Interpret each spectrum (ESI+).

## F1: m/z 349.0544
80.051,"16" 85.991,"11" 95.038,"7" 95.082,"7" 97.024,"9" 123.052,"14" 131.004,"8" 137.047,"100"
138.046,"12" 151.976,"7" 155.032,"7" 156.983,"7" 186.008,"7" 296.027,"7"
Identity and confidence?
Tentatively Inosine-5'-monophosphate, O=c1nc[nH]c2c1ncn2C1OC(COP(=O)(O)O)C(O)C1O (C10H13N4O8P, [M+H]+). Estimated probability 0.66. RT = 125 s.
Annotated peaks: 80.051: C5H6N+; 151.976: C2H3NO5P+; 296.027: C7H11N3O8P+ loss of C3H3N
Possible structures for C10H13N4O8P [M+H]+ (probability): Inosine-5'-monophosphate, O=c1nc[nH]c2c1ncn2C1OC(COP(=O)(O)O)C(O)C1O (66%); inosine 3'-monophosphate, O=P(O)(O)OC1C(CO)OC(n2cnc3c(O)ncnc32)C1O (8%); Inosine 2'-phosphate, O=c1nc[nH]c2c1ncn2C1OC(CO)C(O)C1OP(=O)(O)O (7%); none of these (19%)

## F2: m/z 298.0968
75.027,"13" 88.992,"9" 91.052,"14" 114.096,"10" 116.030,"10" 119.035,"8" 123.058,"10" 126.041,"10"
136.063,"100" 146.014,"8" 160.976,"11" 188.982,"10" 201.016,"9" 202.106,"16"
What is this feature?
[M+H]+ of C11H15N5O3S; a weak lead is 5'-methylthioadenosine, CSCC1OC(n2cnc3c(N)ncnc32)C(O)C1O or something close to it. Estimated probability 0.68. RT = 90 s.
Annotated peaks: 75.027: C3H7S+; 119.035: C5H3N4+; 123.058: C3H11N2OS+
Possible structures for C11H15N5O3S [M+H]+ (probability): 5'-methylthioadenosine, CSCC1OC(n2cnc3c(N)ncnc32)C(O)C1O (26%); CSC1C(O)C(CO)OC1n1cnc2c(N)ncnc21 (8%); CC1(n2cnc3c(N)ncnc32)OC(CO)C(O)C1S (4%); none of these (62%)

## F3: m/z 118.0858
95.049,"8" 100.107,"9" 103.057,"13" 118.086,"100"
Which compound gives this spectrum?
Tentative composition C5H12NO2+. RT = 30 s

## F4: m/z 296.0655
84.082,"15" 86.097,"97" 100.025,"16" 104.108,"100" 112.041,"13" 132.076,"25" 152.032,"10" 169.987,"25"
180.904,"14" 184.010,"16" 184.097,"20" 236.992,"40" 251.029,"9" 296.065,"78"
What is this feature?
[M+K]+ of C8H20NO6P, probably Glycero-3-phosphocholine, C[N+](C)(C)CCOP(=O)([O-])OCC(O)CO. A better scan would help confirm this. Estimated probability 0.77. RT = 16 s.
Annotated peaks: 86.097: C5H12N+; 104.108: C5H14NO+ choline; 236.992: C5H11KO6P+ from *CCOP(=O)([O-])OCC(O)CO; 296.065: C8H20KNO6P+ (precursor)
Possible structures for C8H20NO6P [M+K]+ (probability): Glycero-3-phosphocholine, C[N+](C)(C)CCOP(=O)([O-])OCC(O)CO (77%); none of these (23%)

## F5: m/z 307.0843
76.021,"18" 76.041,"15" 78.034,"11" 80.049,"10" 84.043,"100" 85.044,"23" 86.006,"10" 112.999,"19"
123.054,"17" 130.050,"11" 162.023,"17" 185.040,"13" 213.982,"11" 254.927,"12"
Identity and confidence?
Tentative composition C16H11N4O3+. This spectrum alone may not be enough to confirm it. RT = 52 s

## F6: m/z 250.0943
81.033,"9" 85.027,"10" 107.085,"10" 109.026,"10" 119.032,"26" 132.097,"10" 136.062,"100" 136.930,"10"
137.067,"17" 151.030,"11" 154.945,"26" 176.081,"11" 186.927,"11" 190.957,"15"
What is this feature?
Likely formula C10H11N5O3 ([M+H]+, ion C10H12N5O3+). A better scan would help confirm this. Estimated probability 0.86. RT = 61 s.
Annotated peaks: 81.033: C5H5O+; 85.027: C4H5O2+; 136.062: C5H6N5+; 176.081: C9H10N3O+ loss of CH2N2O2

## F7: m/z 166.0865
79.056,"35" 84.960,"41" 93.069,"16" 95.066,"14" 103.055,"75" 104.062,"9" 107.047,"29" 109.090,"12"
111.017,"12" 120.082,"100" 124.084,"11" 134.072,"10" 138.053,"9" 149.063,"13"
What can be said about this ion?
[M+H]+ of C9H11NO2, probably Phenylalanine, NC(Cc1ccccc1)C(=O)O. Estimated probability 0.83. RT = 74 s.
Annotated peaks: 93.069: C7H9+ from *Cc1ccccc1; 103.055: C8H7+ loss of CH5NO2; 120.082: C8H10N+ phenylalanine immonium; 138.053: C7H8NO2+ loss of C2H4
Possible structures for C9H11NO2 [M+H]+ (probability): Phenylalanine, NC(Cc1ccccc1)C(=O)O (83%); none of these (17%)

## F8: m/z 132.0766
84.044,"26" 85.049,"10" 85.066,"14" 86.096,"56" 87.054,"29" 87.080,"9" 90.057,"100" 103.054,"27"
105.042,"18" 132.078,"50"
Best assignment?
[M+H]+ of C4H9N3O2, probably Creatine, CN(CC(=O)O)C(=N)N. Some main peaks are unassigned, so the spectrum may be mixed. RT = 50 s

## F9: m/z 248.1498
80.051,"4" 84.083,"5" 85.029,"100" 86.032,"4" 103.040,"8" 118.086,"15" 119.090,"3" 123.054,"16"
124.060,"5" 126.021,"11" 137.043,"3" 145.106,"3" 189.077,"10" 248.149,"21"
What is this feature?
Tentatively the lipid CAR 4:0;O (C11H21NO5, [M+H]+). Estimated probability 0.57. RT = 25 s.
Annotated peaks: 80.051: C5H6N+; 85.029: C4H5O2+; 103.040: C4H7O3+; 118.086: C5H12NO2+; 189.077: C8H13O5+ loss of C3H9N; 248.149: C11H22NO5+ (precursor)

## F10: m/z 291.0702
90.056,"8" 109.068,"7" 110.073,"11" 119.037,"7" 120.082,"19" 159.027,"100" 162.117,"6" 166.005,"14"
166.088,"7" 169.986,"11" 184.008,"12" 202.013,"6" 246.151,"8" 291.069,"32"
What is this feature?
Tentatively Inosine, O=c1nc[nH]c2c1ncn2C1OC(CO)C(O)C1O (C10H12N4O5, [M+Na]+). A better scan would help confirm this. Estimated probability 0.69. RT = 27 s.
Annotated peaks: 90.056: C3H8NO2+; 120.082: C8H10N+; 159.027: C5H4N4NaO+; 291.069: C10H12N4NaO5+ (precursor)
Possible structures for C10H12N4O5 [M+Na]+ (probability): Inosine, O=c1nc[nH]c2c1ncn2C1OC(CO)C(O)C1O (69%); Allopurinol riboside, OCC1OC(n2ncc3c(O)ncnc32)C(O)C1O (4%); none of these (27%)

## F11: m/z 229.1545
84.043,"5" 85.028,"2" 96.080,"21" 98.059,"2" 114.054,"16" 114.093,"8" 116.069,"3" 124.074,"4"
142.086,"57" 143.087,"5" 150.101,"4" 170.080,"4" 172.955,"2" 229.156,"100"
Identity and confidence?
Tentatively Tmap, CC(C(=O)N1CCCC1C(=O)[O-])[N+](C)(C)C (C11H21N2O3, [M]+). Estimated probability 0.66. RT = 50 s.
Annotated peaks: 84.043: C4H6NO+; 96.080: C6H10N+; 98.059: C5H8NO+; 114.054: C5H8NO2+; 124.074: C7H10NO+; 142.086: C7H12NO2+ loss of C4H9NO; 170.080: C8H12NO3+ loss of C3H9N; 229.156: C11H21N2O3+ (precursor)
Possible structures (probability): Tmap, CC(C(=O)N1CCCC1C(=O)[O-])[N+](C)(C)C as [M]+ (66%); C[N+](C)(C)CCC(=O)N1CCCC1C(=O)O as [M]+ (in silico) (3%); none of these (31%)

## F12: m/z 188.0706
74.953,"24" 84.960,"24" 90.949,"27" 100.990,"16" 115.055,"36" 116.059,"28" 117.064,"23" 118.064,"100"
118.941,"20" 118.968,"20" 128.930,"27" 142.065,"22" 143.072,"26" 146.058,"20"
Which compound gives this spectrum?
The ion is C11H10NO2+. Some main peaks are unassigned, so the spectrum may be mixed. RT = 97 s

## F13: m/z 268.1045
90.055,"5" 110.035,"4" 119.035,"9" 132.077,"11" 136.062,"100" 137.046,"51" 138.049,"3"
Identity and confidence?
[M+H]+ of C10H13N5O4, probably Adenosine, Nc1ncnc2c1ncn2C1OC(CO)C(O)C1O. Estimated probability 0.81. RT = 26 s.
Annotated peaks: 90.055: C3H8NO2+; 132.077: C4H10N3O2+; 136.062: C5H6N5+ protonated adenine; 137.046: C5H5N4O+
Possible structures for C10H13N5O4 [M+H]+ (probability): Adenosine, Nc1ncnc2c1ncn2C1OC(CO)C(O)C1O (81%); none of these (19%)

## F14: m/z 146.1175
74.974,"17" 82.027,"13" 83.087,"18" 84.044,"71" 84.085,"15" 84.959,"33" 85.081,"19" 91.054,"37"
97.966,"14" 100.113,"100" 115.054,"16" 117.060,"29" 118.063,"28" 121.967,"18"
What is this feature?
The ion is C7H16NO2+. Some main peaks are unassigned, so the spectrum may be mixed. RT = 65 s

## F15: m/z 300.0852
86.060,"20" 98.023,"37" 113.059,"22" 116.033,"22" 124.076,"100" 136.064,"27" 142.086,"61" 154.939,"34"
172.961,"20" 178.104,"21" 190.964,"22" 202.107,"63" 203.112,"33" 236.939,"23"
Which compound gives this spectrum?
Tentative composition C9H19NO8P+. Estimated probability 0.66. RT = 49 s.
Annotated peaks: 86.060: C4H8NO+; 98.023: C4H4NO2+; 113.059: C6H9O2+; 116.033: C4H6NO3+; 124.076: C7H10NO+; 142.086: C7H12NO2+; 154.939: CO7P+; 202.107: C9H16NO4+ loss of H3PO4
Possible structures for C9H18NO8P [M+H]+ (probability): Phosphopantothenic acid, CC(C)(COP(=O)(O)O)C(O)C(=O)NCCC(=O)O (46%); none of these (54%)

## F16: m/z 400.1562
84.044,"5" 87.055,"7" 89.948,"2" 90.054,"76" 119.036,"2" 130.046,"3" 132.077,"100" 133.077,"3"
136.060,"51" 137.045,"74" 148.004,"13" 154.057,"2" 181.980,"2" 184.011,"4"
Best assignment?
Small ions: 90.054 C3H8NO2+, 87.055 C3H7N2O+. RT = 29 s

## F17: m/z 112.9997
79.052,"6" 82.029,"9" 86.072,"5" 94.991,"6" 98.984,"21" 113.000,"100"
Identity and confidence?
Tentatively Methyl dihydrogen phosphate, COP(=O)(O)O (CH5O4P, [M+H]+). RT = 71 s

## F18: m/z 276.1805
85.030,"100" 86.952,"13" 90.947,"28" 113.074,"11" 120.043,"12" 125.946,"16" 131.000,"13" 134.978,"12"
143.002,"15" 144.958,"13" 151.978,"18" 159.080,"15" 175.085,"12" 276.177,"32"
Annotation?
Tentative composition C13H26NO5+. A better scan would help confirm this. Some main peaks are unassigned, so the spectrum may be mixed. RT = 94 s

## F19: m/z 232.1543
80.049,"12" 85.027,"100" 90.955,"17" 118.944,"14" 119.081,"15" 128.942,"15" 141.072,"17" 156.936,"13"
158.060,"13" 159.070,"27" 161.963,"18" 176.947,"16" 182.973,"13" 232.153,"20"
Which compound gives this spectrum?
Tentative composition C11H22NO4+. Some main peaks are unassigned, so the spectrum may be mixed. RT = 81 s

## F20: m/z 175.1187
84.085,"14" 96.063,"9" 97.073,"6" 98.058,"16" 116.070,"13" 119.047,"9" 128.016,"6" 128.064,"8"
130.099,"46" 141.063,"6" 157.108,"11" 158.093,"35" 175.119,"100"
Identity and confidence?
[M+H]+ of C6H14N4O2, probably Arginine, NC(N)=NCCCC(N)C(=O)O. Estimated probability 0.83. RT = 16 s.
Annotated peaks: 116.070: C5H10NO2+ from *CCCC(N)C(=O)O; 130.099: C5H12N3O+ loss of CH3NO; 157.108: C6H13N4O+ loss of H2O; 158.093: C6H12N3O2+ loss of NH3; 175.119: C6H15N4O2+ (precursor)
Possible structures for C6H14N4O2 [M+H]+ (probability): Arginine, NC(N)=NCCCC(N)C(=O)O (83%); none of these (17%)

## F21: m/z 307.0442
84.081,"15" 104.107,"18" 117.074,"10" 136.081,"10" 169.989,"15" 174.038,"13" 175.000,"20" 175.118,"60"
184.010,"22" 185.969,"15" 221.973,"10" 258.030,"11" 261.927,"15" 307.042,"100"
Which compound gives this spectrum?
Losses from the precursor: C5H8O4 to 175.000. Small ions: 104.107 C5H14NO+, 84.081 C5H10N+. Possible markers: 104.107 (choline), 84.081 (lysine or pipecolate immonium). RT = 20 s

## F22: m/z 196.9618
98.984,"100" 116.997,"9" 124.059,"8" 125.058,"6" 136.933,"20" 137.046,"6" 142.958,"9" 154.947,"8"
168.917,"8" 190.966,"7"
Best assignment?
Reads as inorganic or metal-containing ion. Estimated probability 0.80. RT = 43 s

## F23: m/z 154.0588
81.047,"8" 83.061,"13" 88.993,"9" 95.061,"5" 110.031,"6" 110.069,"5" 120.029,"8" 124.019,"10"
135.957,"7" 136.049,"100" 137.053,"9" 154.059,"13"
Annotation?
Likely formula C4H9N3O2 ([M+Na]+, ion C4H9N3NaO2+). A better scan would help confirm this. Estimated probability 0.80. RT = 21 s.
Annotated peaks: 83.061: C4H7N2+ loss of H2NNaO2; 110.069: C3H9N3Na+ loss of CO2; 136.049: C4H7N3NaO+ loss of H2O; 154.059: C4H9N3NaO2+ (precursor)
Possible structures for C4H9N3O2 [M+Na]+ (probability): Creatine, CN(CC(=O)O)C(=N)N (20%); 2-carbamimidamidopropanoic acid, CC(NC(=N)N)C(=O)O (4%); none of these (76%)

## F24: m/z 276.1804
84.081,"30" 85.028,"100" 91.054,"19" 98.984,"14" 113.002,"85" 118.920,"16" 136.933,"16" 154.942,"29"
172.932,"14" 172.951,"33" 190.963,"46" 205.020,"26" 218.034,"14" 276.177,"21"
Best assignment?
Tentative composition C13H26NO5+. A better scan would help confirm this. Some main peaks are unassigned, so the spectrum may be mixed. RT = 61 s

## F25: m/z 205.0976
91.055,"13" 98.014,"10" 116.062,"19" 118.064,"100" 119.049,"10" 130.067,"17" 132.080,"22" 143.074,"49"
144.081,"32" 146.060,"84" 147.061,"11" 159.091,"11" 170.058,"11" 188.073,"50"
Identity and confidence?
[M+H]+ of C11H12N2O2, probably Tryptophan, NC(Cc1c[nH]c2ccccc12)C(=O)O. Estimated probability 0.80. RT = 90 s.
Annotated peaks: 91.055: C7H7+; 118.064: C8H8N+ from *c1c[nH]c2ccccc12; 119.049: C8H7O+ loss of C3H6N2O; 132.080: C9H10N+ from *Cc1c[nH]c2ccccc12; 144.081: C10H10N+ loss of CH3NO2; 146.060: C9H8NO+ loss of C2H5NO; 159.091: C10H11N2+ tryptophan immonium; 170.058: C11H8NO+ loss of H2O + NH3
Possible structures for C11H12N2O2 [M+H]+ (probability): Tryptophan, NC(Cc1c[nH]c2ccccc12)C(=O)O (80%); none of these (20%)

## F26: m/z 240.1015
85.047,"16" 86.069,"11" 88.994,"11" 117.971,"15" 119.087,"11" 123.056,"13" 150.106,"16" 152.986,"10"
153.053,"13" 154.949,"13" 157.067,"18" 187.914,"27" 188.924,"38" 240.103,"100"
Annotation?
Tentative composition C15H14NO2+. A better scan would help confirm this. Some main peaks are unassigned, so the spectrum may be mixed. RT = 78 s

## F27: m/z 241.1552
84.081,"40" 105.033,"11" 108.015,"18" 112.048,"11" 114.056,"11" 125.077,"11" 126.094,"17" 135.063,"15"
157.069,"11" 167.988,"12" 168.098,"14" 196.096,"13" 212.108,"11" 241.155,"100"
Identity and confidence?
Tentative composition C12H21N2O3+. A better scan would help confirm this. RT = 38 s

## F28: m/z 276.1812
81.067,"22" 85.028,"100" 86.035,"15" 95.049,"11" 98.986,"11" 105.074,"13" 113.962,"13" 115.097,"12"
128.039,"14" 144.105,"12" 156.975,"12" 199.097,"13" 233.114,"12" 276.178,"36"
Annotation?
Tentative composition C13H26NO5+. Estimated probability 0.53. RT = 126 s.
Annotated peaks: 85.028: C4H5O2+; 95.049: C6H7O+; 199.097: C10H15O4+ loss of C3H11NO; 276.178: C13H26NO5+ (precursor)

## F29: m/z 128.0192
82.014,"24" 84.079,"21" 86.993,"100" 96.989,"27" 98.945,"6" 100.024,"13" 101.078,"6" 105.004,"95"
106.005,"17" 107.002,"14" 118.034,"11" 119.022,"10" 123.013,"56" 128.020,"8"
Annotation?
Reads as magnesium adduct ion (MgC3H6NO3+). Estimated probability 0.66. RT = 14 s

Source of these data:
Source: Mus musculus
MS platform: maXis
Health: acute Trypanosoma cruzi infection (Chagas disease)
Material: heart tissue
Data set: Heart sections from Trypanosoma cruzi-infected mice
